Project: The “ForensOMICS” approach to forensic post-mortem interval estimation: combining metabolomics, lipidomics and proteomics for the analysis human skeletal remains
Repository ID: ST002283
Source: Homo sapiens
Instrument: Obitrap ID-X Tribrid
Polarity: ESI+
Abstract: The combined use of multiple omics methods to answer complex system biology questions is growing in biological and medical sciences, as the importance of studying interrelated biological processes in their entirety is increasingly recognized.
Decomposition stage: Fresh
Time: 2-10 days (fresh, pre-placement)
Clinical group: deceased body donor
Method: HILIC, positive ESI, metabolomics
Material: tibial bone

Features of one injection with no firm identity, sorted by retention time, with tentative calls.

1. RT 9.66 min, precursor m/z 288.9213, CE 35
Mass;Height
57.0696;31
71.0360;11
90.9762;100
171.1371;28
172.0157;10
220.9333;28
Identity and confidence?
No confident match or formula.

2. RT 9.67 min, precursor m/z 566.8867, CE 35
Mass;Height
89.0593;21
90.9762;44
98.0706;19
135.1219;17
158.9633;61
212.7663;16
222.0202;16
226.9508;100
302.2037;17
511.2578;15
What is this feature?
Likely inorganic or metal-containing ion. Confidence 0.80.

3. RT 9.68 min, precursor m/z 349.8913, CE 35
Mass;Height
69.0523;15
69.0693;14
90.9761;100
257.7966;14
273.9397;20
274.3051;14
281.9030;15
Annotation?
Likely inorganic or metal-containing ion. Confidence 0.65.

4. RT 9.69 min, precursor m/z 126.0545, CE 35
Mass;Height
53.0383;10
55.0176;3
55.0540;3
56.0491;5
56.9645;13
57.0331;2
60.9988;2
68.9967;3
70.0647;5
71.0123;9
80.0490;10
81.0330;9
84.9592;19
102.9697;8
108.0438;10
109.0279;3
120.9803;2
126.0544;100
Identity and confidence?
Composition C6H8NO2+; not identified further. May be an in-source fragment. Confidence 0.98.
Annotated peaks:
- 126.0544 = precursor
- 109.0279 = C6H5O2+ (NH3 lost)
- 108.0438 = C6H6NO+ (H2O lost)
- 81.0330 = C5H5O+ (CH3NO lost)
- 80.0490 = C5H6N+ (CH2O2 lost)
- 71.0123 = C3H3O2+ (C3H5N lost)
- 70.0647 = C4H8N+ (C2O2 lost)
- 68.9967 = C3HO2+ (C3H7N lost)
- 57.0331 = C3H5O+ (C3H3NO lost)
- 56.0491 = C3H6N+ (C3H2O2 lost)
- 55.0540 = C4H7+ (C2HNO2 lost)
- 55.0176 = C3H3O+ (C3H5NO lost)
- 53.0383 = C4H5+ (C2H3NO2 lost)

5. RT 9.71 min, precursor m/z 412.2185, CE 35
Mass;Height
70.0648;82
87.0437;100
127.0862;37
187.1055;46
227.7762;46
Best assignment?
Likely formula C18H29N5O6 ([M+H]+, ion C18H30N5O6+). Likely class: Polypeptides. This scan alone may not settle the call. Confidence 0.78.
Chance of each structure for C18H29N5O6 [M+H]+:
- CC(NC(=O)C1CCCN1C(=O)CNC(=O)C(C)NC(=O)C1CCCN1)C(=O)O (in silico): 0.10
- not listed: 0.90
Annotated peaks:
- 127.0862 = C6H11N2O+
- 87.0437 = C4H7O2+
- 70.0648 = C4H8N+

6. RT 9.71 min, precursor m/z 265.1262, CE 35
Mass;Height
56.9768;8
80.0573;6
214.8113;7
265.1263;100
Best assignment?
Best ion formula, uncertain: C10H18N4NaO3+. This scan alone may not settle the call.

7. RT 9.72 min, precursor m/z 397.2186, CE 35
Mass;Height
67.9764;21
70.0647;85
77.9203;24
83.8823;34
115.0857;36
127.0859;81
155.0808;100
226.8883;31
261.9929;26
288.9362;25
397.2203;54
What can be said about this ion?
No confident match or formula.

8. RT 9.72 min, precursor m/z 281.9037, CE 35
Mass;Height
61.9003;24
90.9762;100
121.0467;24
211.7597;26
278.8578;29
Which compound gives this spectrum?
Likely inorganic or metal-containing ion. Confidence 0.65.

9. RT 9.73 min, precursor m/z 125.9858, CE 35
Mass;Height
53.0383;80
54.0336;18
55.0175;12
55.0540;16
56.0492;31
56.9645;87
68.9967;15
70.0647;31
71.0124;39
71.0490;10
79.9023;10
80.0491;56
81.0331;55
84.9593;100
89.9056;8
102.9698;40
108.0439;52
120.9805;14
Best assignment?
Not annotated. The spectrum may be mixed.

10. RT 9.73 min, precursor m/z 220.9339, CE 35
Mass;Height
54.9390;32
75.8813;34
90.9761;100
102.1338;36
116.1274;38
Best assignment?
Likely inorganic or metal-containing ion. Confidence 0.65.

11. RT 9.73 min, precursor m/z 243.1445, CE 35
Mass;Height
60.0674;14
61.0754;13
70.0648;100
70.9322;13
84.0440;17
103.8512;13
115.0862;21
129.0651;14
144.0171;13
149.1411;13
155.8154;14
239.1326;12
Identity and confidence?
Best ion formula, uncertain: C10H19N4O3+. Confidence 0.79.
Chance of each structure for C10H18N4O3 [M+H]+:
- CC(NC(=O)C1CCCN1C(=O)CN)C(N)=O (in silico): 0.08
- CC(NC(=O)CN)C(=O)N1CCCC1C(N)=O: 0.07
- not listed: 0.85
Annotated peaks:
- 129.0651 = C5H9N2O2+
- 115.0862 = C5H11N2O+
- 84.0440 = C4H6NO+
- 70.0648 = C4H8N+
- 61.0754 = C2H9N2+

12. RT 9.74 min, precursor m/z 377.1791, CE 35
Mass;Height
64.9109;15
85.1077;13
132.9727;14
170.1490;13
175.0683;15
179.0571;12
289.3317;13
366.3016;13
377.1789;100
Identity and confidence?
Best ion formula, uncertain: C16H26N4NaO5+. This ion alone may not settle the call.

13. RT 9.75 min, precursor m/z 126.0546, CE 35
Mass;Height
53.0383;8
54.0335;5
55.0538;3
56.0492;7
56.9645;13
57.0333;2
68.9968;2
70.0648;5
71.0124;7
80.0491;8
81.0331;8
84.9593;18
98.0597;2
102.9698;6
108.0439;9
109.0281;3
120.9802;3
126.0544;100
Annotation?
Composition C6H8NO2+; not identified further. May be an in-source fragment. Confidence 0.98.
Annotated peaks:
- 126.0544 = precursor
- 109.0281 = C6H5O2+ (NH3 lost)
- 108.0439 = C6H6NO+ (H2O lost)
- 98.0597 = C5H8NO+ (CO lost)
- 81.0331 = C5H5O+ (CH3NO lost)
- 80.0491 = C5H6N+ (CH2O2 lost)
- 71.0124 = C3H3O2+ (C3H5N lost)
- 70.0648 = C4H8N+ (C2O2 lost)
- 68.9968 = C3HO2+ (C3H7N lost)
- 57.0333 = C3H5O+ (C3H3NO lost)
- 56.0492 = C3H6N+ (C3H2O2 lost)
- 55.0538 = C4H7+ (C2HNO2 lost)
- 54.0335 = C3H4N+ (C3H4O2 lost)
- 53.0383 = C4H5+ (C2H3NO2 lost)

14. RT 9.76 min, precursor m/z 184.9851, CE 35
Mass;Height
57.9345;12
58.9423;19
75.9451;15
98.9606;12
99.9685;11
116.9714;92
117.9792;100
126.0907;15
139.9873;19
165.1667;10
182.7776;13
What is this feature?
Likely inorganic or metal-containing ion. Confidence 0.80.

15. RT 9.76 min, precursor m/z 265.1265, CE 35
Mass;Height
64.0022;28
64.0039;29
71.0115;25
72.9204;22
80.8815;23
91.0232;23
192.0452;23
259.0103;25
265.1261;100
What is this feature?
Best ion formula, uncertain: C10H18N4NaO3+. This scan alone may not settle the call.
